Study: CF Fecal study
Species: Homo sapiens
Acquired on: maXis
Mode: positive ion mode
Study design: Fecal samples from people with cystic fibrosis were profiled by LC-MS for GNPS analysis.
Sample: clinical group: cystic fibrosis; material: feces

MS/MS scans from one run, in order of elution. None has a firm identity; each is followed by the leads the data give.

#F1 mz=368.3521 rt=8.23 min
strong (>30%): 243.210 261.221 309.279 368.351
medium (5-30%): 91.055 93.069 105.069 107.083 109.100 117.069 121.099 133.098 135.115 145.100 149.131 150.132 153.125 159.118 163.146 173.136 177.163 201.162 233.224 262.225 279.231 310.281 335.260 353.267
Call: Tentatively the lipid FA 18:1 ester of choline (C23H46NO2, [M]+).

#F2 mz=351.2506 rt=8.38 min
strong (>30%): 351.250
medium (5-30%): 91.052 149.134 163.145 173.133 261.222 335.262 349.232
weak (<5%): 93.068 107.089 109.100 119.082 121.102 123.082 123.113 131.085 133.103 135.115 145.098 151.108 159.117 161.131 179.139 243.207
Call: Tentatively the lipid MG 16:1 (C19H36O4, [M+Na]+). Another ion of the same compound would help confirm this.
Annotated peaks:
- 131.085 C10H11+
- 151.108 C8H16NaO+
- 159.117 C12H15+
- 173.133 C13H17+
- 261.222 C18H29O+ (loss of CH7NaO3)
- 351.250 C19H36NaO4+ (precursor)

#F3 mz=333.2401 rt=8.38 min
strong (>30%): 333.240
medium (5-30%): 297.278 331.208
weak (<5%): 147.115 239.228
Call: Tentative composition C19H34NaO3+. Another ion of the same compound would help confirm this.

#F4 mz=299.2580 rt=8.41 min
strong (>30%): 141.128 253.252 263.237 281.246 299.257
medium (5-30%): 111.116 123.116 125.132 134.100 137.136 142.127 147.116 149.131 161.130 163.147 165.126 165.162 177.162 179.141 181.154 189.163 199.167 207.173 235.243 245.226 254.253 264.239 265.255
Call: Likely formula C18H34O3 ([M+H]+, ion C18H35O3+).
Annotated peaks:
- 111.116 C8H15+
- 123.116 C9H15+
- 125.132 C9H17+
- 141.128 C9H17O+
- 147.116 C11H15+
- 163.147 C12H19+
- 235.243 C17H31+ (loss of CH2O2 + H2O)
- 245.226 C18H29+ (loss of 3 H2O)
- 253.252 C17H33O+ (loss of CH2O2)
- 263.237 C18H31O+ (loss of 2 H2O)
- 281.246 C18H33O2+ (loss of H2O)
- 299.257 C18H35O3+ (precursor)
Ranked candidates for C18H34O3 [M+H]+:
- 10-Oxooctadecanoic acid, CCCCCCCCC(=O)CCCCCCCCC(=O)O (0.22)
- FA 18:1+1O, CCCCCCCCC1OC1CCCCCCCC(=O)O (0.05)
- not listed (0.73)

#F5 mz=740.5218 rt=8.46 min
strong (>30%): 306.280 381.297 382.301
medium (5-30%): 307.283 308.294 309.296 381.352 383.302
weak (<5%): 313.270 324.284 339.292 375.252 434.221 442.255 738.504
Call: Tentative composition C41H75NO8P+.

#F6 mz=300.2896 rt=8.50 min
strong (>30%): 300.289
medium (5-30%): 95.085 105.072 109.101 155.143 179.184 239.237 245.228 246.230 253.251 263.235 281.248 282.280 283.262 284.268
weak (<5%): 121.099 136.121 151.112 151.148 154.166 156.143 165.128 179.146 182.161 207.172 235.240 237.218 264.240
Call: Tentatively Palmitoylethanolamide, CCCCCCCCCCCCCCCC(=O)NCCO or a related isomer (C18H37NO2, [M+H]+).
Annotated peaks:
- 95.085 C7H11+
- 109.101 C8H13+
- 151.112 C10H15O+
- 151.148 C11H19+
- 155.143 C10H19O+
- 165.128 C11H17O+
- 235.240 C17H31+ (loss of CH7NO2)
- 239.237 C16H31O+ (loss of C2H7NO)
- 253.251 C17H33O+ (loss of CH5NO)
- 282.280 C18H36NO+ (loss of H2O)
- 283.262 C18H35O2+ (loss of NH3)
- 300.289 C18H38NO2+ (precursor)
Ranked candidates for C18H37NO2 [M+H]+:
- Palmitoylethanolamide, CCCCCCCCCCCCCCCC(=O)NCCO (0.38)
- not listed (0.62)

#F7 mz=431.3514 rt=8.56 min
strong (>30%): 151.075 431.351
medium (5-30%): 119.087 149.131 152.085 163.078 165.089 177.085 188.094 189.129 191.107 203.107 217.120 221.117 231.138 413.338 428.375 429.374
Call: Likely formula C28H46O3 ([M+H]+, ion C28H47O3+). Likely class: Prenol lipids. This scan alone may not settle the call.
Annotated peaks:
- 151.075 C9H11O2+
- 191.107 C12H15O2+
- 203.107 C13H15O2+
- 221.117 C13H17O3+
- 231.138 C15H19O2+
- 413.338 C28H45O2+ (loss of H2O)
- 431.351 C28H47O3+ (precursor)
Ranked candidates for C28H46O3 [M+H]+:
- Cc1c(O)cc2c(c1C)OC(C)(C(=O)CCC(C)CCCC(C)CCCC(C)C)CC2 (in silico) (0.07)
- Cc1c(O)cc2c(c1C)OC(C)(CCCC(C)CCCC(C)CCCC(C)C)CC2=O (0.04)
- not listed (0.89)

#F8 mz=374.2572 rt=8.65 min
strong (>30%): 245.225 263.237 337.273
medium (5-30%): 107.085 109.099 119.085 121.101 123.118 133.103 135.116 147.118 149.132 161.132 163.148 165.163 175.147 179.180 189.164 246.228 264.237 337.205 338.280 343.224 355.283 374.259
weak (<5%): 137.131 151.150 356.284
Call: Neutral losses: HCl to 338.280. Small ions: 165.163 C12H21+, 163.148 C12H19+, 161.132 C12H17+, 149.132 C11H17+, 121.101 C9H13+, 119.085 C9H11+, 107.085 C8H11+.

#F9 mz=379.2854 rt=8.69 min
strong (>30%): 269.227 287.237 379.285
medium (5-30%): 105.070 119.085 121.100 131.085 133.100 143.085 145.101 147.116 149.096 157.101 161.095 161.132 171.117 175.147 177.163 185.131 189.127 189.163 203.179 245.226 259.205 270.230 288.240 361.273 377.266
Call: Likely formula C23H38O4 ([M+H]+, ion C23H39O4+). Likely class: Glycerolipids.
Annotated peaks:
- 105.070 C8H9+
- 119.085 C9H11+
- 121.100 C9H13+
- 131.085 C10H11+
- 133.100 C10H13+
- 143.085 C11H11+
- 145.101 C11H13+
- 147.116 C11H15+
- 149.096 C10H13O+
- 157.101 C12H13+
- 161.095 C11H13O+
- 161.132 C12H17+
- 171.117 C13H15+
- 175.147 C13H19+
- 177.163 C13H21+
- 185.131 C14H17+
- 189.127 C13H17O+
- 189.163 C14H21+
- 203.179 C15H23+
- 245.226 C18H29+
- 259.205 C18H27O+
- 269.227 C20H29+
- 287.237 C20H31O+ (loss of C3H8O3)
- 361.273 C23H37O3+ (loss of H2O)
- 379.285 C23H39O4+ (precursor)

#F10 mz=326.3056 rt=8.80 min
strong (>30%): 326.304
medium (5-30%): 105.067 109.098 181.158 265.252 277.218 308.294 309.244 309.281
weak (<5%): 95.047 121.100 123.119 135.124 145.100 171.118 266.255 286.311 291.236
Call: Likely formula C20H39NO2 ([M+H]+, ion C20H40NO2+).

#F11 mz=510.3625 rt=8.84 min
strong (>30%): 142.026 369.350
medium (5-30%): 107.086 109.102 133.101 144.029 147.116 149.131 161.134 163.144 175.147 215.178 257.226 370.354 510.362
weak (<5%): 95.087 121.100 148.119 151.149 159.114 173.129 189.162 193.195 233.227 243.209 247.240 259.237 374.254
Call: Small ions: 147.116 C11H15+, 133.101 C10H13+, 109.102 C8H13+, 107.086 C8H11+.

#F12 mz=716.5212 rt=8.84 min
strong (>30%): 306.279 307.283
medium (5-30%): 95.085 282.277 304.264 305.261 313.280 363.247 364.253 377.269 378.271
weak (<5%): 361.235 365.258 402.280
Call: Tentatively LNAPE 16:0/N-18:2, CCCCCC=CCC=CCCCCCCCC(=O)NCCOP(=O)(O)OCC(O)COC(=O)CCCCCCCCCCCCCCC or a related isomer (C39H74NO8P, [M+H]+). Likely class: Glycerophospholipids. This scan alone may not settle the call.
Annotated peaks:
- 95.085 C7H11+
- 282.277 C18H36NO+
- 304.264 C20H34NO+
- 306.279 C20H36NO+
- 361.235 C22H33O4+
- 377.269 C23H37O4+
Ranked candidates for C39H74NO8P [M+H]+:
- LNAPE 16:0/N-18:2, CCCCCC=CCC=CCCCCCCCC(=O)NCCOP(=O)(O)OCC(O)COC(=O)CCCCCCCCCCCCCCC (0.64)
- CCCCCC=CCC=CCCCCCCCC(=O)NCCOP(=O)(O)OCC(COCCCCCCCCCCCCCC)OC(C)=O (0.06)
- CCCCCC=CCC=CCCCCCCCC(=O)NCCOP(=O)(O)OCC(COCCCCCCCCCCC(C)C)OC(=O)CC (0.03)
- not listed (0.27)

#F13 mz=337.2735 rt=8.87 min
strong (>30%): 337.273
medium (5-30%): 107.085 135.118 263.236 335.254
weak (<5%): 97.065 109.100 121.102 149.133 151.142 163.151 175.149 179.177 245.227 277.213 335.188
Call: Composition C21H37O3+; not identified further. This scan alone may not settle the call.

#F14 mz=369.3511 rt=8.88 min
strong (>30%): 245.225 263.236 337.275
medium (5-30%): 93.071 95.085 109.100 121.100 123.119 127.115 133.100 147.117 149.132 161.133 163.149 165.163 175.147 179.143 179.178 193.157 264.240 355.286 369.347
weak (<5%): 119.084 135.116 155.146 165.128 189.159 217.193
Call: Small ions: 165.163 C12H21+, 161.133 C12H17+, 149.132 C11H17+, 147.117 C11H15+, 133.100 C10H13+, 109.100 C8H13+, 95.085 C7H11+.

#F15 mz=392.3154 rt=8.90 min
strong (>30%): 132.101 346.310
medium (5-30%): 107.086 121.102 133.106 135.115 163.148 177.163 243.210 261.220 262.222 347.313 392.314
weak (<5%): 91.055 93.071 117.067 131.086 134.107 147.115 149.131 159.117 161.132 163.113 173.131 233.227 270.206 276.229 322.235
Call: Likely formula C24H41NO3 ([M+H]+, ion C24H42NO3+). Likely class: Carboxylic acids and derivatives.
Annotated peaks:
- 107.086 C8H11+
- 121.102 C9H13+
- 131.086 C10H11+
- 132.101 C6H14NO2+
- 149.131 C11H17+
- 163.148 C12H19+
- 177.163 C13H21+
- 243.210 C18H27+
- 261.220 C18H29O+
- 346.310 C23H40NO+ (loss of CH2O2)
- 392.314 C24H42NO3+ (precursor)
